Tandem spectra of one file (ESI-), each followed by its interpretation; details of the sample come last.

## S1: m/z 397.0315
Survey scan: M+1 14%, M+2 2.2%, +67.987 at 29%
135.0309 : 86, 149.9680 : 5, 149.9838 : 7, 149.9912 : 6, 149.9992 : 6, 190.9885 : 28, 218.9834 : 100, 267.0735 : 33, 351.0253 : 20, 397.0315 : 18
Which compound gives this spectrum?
Mass differences fit CH2O2 to 351.0253. Retention time: 205 s. Collision energy 35.

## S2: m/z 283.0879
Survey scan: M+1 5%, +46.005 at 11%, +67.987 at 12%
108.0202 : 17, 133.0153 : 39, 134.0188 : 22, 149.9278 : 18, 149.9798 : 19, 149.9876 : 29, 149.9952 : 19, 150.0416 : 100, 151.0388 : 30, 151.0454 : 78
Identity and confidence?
C10H12N5O5-; most likely C10H13N5O5 as [M-H]-. No structure assigned. The selected precursor is its M+1 isotope peak. (p = 0.84). Retention time: 207 s. Collision energy 35.

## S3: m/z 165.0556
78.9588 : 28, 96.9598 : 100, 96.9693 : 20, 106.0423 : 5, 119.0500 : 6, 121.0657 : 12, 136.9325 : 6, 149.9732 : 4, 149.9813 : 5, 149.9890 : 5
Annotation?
Composition C9H9O3-; not identified further. Much of the strong signal is not assigned to this ion. The spectrum may be mixed. Retention time: 217 s. Collision energy 35.

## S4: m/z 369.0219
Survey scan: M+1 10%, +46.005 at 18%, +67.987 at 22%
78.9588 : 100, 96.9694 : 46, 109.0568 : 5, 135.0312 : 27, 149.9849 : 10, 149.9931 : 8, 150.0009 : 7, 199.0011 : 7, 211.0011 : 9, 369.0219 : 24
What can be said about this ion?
[M+Na-2H]- of C10H13N4O8P, probably Inosine-5'-monophosphate, O=c1nc[nH]c2c1ncn2C1OC(COP(=O)(O)O)C(O)C1O. Likely class: Purine nucleotides. This ion alone may not settle the call. (p = 0.85). Retention time: 223 s. Collision energy 35.
Peaks: m/z 78.9588 O3P- metaphosphate | m/z 96.9694 H2O4P- dihydrogen phosphate | m/z 135.0312 C5H3N4O- from *n1cnc2c(=O)nc[nH]c21 | m/z 149.9931 CH6NNaO4P- | m/z 211.0011 C5H8O7P- from *C1OC(COP(=O)(O)O)C(O)C1O | m/z 369.0219 C10H11N4NaO8P- precursor

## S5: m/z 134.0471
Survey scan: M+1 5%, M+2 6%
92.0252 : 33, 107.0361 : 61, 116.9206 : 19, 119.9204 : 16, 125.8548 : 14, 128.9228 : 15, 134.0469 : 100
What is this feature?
[M-H]- of C5H5N5; best candidate, uncertain: Adenine, Nc1nc[nH]c2ncnc1-2. A better scan would help confirm this. (p = 0.67). Retention time: 226 s. Collision energy 35.
Peaks: m/z 92.0252 C4H2N3- (CH2N2 lost) | m/z 107.0361 C4H3N4- (HCN lost) | m/z 134.0469 C5H4N5- precursor
Chance of each structure for C5H5N5 [M-H]-: 0.67 Adenine, Nc1nc[nH]c2ncnc1-2 | 0.03 1H-Pyrazolo[3,4-d]pyrimidin-4-amine, Nc1ncnc2[nH]ncc12 | 0.30 other

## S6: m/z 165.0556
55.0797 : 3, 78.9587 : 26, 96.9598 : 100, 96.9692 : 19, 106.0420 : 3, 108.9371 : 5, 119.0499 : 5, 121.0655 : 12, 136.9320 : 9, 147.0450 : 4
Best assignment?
Composition C9H9O3-; not identified further. Much of the strong signal is not assigned to this ion. The spectrum may be mixed. Retention time: 252 s. Collision energy 35.

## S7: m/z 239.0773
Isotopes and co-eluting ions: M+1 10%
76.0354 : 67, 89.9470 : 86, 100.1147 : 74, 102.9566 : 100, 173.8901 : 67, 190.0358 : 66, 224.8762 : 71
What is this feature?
Ion formula probably C8H15O8-. A better scan would help confirm this. Much of the strong signal is not assigned to this ion. Retention time: 253 s. Collision energy 35.

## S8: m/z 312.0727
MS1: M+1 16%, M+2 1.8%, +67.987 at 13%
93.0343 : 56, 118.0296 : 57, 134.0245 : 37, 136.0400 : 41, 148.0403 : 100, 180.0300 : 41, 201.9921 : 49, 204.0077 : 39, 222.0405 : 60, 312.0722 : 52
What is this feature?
Ion formula probably C13H14NO8-. (p = 0.79). Retention time: 263 s. Collision energy 35.
Peaks: m/z 93.0343 C6H5O- | m/z 118.0296 C7H4NO- | m/z 134.0245 C7H4NO2- | m/z 136.0400 C7H6NO2- | m/z 148.0403 C8H6NO2- | m/z 180.0300 C8H6NO4- | m/z 222.0405 C10H8NO5- (C3H6O3 lost) | m/z 312.0722 C13H14NO8- precursor

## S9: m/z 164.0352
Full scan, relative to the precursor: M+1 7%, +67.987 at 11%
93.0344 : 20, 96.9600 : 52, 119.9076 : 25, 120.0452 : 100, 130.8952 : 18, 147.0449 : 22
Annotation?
Ion formula probably C8H6NO3-. (p = 0.67). Retention time: 279 s. Collision energy 35.
Peaks: m/z 93.0344 C6H5O- (C2HNO2 lost) | m/z 120.0452 C7H6NO- (CO2 lost)
Chance of each structure for C8H7NO3 [M-H]-: 0.11 4-carbamoylbenzoic acid, NC(=O)c1ccc(C(=O)O)cc1 | 0.04 Phthalamic acid, NC(=O)c1ccccc1C(=O)O | 0.85 other

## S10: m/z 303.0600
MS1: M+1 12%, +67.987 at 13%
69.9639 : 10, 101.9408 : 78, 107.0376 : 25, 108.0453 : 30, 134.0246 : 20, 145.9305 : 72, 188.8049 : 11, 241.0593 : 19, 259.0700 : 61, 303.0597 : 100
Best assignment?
Composition C12H12N2NaO6-; not identified further. This ion alone may not settle the call. Retention time: 285 s. Collision energy 35.

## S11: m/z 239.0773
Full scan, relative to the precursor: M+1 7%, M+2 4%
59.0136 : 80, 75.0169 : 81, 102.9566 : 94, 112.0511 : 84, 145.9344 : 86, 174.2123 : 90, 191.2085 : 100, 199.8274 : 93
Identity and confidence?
Ion formula probably C8H15O8-. Much of the strong signal is not assigned to this ion. Retention time: 290 s. Collision energy 35.

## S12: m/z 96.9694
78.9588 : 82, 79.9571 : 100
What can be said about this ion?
Reads as inorganic or metal-containing ion. (p = 0.65) The spectrum may be mixed. Retention time: 292 s. Collision energy 35.

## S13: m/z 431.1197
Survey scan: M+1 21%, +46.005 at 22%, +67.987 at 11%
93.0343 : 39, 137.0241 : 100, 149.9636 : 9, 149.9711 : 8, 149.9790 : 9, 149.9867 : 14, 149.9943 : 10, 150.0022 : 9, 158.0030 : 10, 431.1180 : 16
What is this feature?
Ion formula probably C18H23O12-. (p = 0.65). Retention time: 301 s. Collision energy 35.
Peaks: m/z 93.0343 C6H5O- | m/z 137.0241 C7H5O3- | m/z 431.1180 C18H23O12- precursor
Chance of each structure for C18H24O12 [M-H]-: 0.13 O=C(O)c1ccc(OC2OC(COC3OCC(O)(CO)C3O)C(O)C(O)C2O)cc1 | 0.06 Apiosylglucosyl 4-hydroxybenzoate, O=C(OC1OC(COC2OCC(O)(CO)C2O)C(O)C(O)C1O)c1ccc(O)cc1 | 0.81 other

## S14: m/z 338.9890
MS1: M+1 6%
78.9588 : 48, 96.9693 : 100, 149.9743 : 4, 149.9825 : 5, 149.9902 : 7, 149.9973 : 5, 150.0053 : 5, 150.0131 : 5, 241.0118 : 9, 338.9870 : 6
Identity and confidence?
[M-H]- of C6H14O12P2; a weak lead is Fosfructose, O=P(O)(O)OCC1OC(O)(COP(=O)(O)O)C(O)C1O or something close to it. A better scan would help confirm this. (p = 0.51). Retention time: 303 s. Collision energy 35.
Peaks: m/z 78.9588 O3P- | m/z 96.9693 H2O4P- | m/z 241.0118 C6H10O8P- (H3PO4 lost) | m/z 338.9870 C6H13O12P2- precursor
Chance of each structure for C6H14O12P2 [M-H]-: 0.30 Fructose 2,6-bisphosphate, O=P(O)(O)OCC1OC(CO)(OP(=O)(O)O)C(O)C1O | 0.07 Fosfructose, O=P(O)(O)OCC1OC(O)(COP(=O)(O)O)C(O)C1O | 0.04 1,6-di-O-phosphono-fructose, O=C(COP(=O)(O)O)C(O)C(O)C(O)COP(=O)(O)O | 0.59 other

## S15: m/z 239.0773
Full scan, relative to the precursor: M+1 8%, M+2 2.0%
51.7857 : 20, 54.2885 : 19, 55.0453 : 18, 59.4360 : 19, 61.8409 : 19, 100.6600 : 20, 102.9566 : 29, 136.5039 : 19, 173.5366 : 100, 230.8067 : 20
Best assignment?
Ion formula probably C8H15O8-. Much of the strong signal is not assigned to this ion. Retention time: 317 s. Collision energy 35.

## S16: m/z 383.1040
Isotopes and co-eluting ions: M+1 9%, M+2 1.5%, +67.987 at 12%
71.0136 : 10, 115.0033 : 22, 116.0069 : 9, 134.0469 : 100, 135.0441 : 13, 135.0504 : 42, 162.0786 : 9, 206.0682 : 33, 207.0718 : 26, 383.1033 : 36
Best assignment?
C14H16N5O8-; most likely C14H17N5O8 as [M-H]-. No structure assigned. The selected precursor is its M+1 isotope peak. (p = 0.89). Retention time: 318 s. Collision energy 35.

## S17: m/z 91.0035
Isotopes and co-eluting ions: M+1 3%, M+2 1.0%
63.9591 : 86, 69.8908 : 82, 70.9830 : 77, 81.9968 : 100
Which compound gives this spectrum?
Reads as inorganic or metal-containing ion. (p = 0.65). Retention time: 319 s. Collision energy 35.

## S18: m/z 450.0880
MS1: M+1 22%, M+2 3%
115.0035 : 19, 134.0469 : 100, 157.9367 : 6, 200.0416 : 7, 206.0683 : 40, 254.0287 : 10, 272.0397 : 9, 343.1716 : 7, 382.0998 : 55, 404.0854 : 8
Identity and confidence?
Ion formula probably C15H17N5NaO10-. This ion alone may not settle the call. (p = 0.83). Retention time: 321 s. Collision energy 35.
Peaks: m/z 115.0035 C4H3O4- | m/z 134.0469 C5H4N5- | m/z 206.0683 C8H8N5O2- | m/z 254.0287 C9H5N5NaO3- | m/z 382.0998 C14H16N5O8- (CHNaO2 lost)

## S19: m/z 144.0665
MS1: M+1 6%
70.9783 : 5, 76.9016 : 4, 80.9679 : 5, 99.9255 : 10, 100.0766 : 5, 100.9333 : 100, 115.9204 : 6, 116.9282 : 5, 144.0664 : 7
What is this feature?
Ion formula probably C6H10NO3-. Much of the strong signal is not assigned to this ion. Retention time: 326 s. Collision energy 35.

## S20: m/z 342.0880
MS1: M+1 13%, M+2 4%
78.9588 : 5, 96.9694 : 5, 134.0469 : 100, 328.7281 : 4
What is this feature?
Unassigned. Retention time: 337 s. Collision energy 35.

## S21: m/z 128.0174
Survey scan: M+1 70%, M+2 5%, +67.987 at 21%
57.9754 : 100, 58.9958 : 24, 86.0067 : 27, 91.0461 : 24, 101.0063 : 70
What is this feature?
Mass differences fit HCN to 101.0063, C2H2O to 86.0067. Retention time: 345 s. Collision energy 35.

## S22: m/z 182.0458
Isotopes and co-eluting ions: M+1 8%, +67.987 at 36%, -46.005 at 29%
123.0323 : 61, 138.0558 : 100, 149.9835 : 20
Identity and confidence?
Ion formula probably C8H8NO4-. (p = 0.83). Retention time: 363 s. Collision energy 35.
Peaks: m/z 123.0323 C6H5NO2-• | m/z 138.0558 C7H8NO2- (CO2 lost)

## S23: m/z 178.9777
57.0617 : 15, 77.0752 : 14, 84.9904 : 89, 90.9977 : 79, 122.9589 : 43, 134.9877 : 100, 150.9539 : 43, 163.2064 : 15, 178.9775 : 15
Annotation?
Reads as inorganic or metal-containing ion. (p = 0.80) The spectrum may be mixed. Retention time: 377 s. Collision energy 35.

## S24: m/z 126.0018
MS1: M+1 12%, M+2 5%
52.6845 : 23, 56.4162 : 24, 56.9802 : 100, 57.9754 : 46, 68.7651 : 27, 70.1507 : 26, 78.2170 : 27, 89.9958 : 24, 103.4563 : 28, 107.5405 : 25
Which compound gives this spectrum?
C5H4NOS-; most likely C5H5NOS as [M-H]-. No structure assigned. Much of the strong signal is not assigned to this ion. Retention time: 383 s. Collision energy 35.

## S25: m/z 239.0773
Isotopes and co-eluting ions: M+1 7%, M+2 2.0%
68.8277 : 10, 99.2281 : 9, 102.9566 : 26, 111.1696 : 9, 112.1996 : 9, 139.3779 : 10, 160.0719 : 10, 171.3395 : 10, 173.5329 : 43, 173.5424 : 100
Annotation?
Ion formula probably C8H15O8-. Much of the strong signal is not assigned to this ion. Retention time: 397 s. Collision energy 35.

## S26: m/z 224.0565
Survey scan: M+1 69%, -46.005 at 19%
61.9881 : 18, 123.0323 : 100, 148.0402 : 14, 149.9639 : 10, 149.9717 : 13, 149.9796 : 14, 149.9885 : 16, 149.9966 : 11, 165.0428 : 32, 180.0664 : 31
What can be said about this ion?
Mass differences fit CO2 to 180.0664. Retention time: 399 s. Collision energy 35.

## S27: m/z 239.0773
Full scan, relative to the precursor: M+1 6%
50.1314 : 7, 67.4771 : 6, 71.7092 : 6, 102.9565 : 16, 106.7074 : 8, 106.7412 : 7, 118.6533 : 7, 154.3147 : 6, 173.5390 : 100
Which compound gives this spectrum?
Ion formula probably C8H15O8-. A better scan would help confirm this. Much of the strong signal is not assigned to this ion. Retention time: 407 s. Collision energy 35.

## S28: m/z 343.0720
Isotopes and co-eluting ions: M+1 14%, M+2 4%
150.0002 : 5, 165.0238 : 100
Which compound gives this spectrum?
[M+HCOO]- of C11H14N4O4S; probably 6-Methylmercaptopurine riboside, CSc1ncnc2c1ncn2C1OC(CO)C(O)C1O or a near isomer. Likely class: Purine nucleosides. (p = 0.82). Retention time: 427 s. Collision energy 35.
Peaks: m/z 165.0238 C6H5N4S-
Chance of each structure for C11H14N4O4S [M+HCOO]-: 0.32 6-Methylmercaptopurine riboside, CSc1ncnc2c1ncn2C1OC(CO)C(O)C1O | 0.04 CSc1ncc2ncn(C3OC(CO)C(O)C3O)c2n1 | 0.03 CSc1ncnc2c1cnn2C1OC(CO)C(O)C1O | 0.61 other

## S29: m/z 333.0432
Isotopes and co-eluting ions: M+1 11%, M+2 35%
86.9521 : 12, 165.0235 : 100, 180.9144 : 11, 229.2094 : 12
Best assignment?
Ion formula probably C11H14ClN4O4S-. (p = 0.62). Retention time: 428 s. Collision energy 35.
Peaks: m/z 165.0235 C6H5N4S-

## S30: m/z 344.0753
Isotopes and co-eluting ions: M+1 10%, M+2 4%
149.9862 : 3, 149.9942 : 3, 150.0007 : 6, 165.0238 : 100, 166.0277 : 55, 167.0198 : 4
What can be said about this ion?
[M+HCOO]- of C11H14N4O4S; best candidate, uncertain: 6-Methylmercaptopurine riboside, CSc1ncnc2c1ncn2C1OC(CO)C(O)C1O. The selected precursor is its M+1 isotope peak. (p = 0.59). Retention time: 429 s. Collision energy 35.

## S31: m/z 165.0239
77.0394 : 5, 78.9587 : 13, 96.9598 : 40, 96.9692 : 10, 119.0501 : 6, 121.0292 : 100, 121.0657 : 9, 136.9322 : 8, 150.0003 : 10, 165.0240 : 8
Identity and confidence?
Ion formula probably C6H5N4S-. May be an in-source fragment. Much of the strong signal is not assigned to this ion. The spectrum may be mixed. Retention time: 430 s. Collision energy 35.

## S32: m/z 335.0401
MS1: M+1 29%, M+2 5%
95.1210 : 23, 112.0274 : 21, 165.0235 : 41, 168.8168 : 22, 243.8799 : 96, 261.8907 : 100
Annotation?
Reads as inorganic or metal-containing ion. (p = 0.65). Retention time: 430 s. Collision energy 35.

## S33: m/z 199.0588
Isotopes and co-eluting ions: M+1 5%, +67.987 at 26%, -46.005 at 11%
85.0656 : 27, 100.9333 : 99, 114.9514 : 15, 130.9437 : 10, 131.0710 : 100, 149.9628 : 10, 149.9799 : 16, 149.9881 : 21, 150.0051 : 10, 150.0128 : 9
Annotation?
No annotation. Retention time: 441 s. Collision energy 35.

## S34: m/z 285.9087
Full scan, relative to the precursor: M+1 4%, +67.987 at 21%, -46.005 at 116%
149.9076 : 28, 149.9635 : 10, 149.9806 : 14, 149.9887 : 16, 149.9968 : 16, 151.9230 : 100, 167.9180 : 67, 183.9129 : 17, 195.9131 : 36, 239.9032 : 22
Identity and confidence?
Reads as inorganic or metal-containing ion. (p = 0.80). Retention time: 450 s. Collision energy 35.

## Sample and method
Organism or sample type: Homo sapiens
Mass spectrometer: Thermo Fusion Tribrid Orbitrap
Material: colon biopsy
Clinical group: ulcerative colitis
Treatment: before FMT-AID
Sample: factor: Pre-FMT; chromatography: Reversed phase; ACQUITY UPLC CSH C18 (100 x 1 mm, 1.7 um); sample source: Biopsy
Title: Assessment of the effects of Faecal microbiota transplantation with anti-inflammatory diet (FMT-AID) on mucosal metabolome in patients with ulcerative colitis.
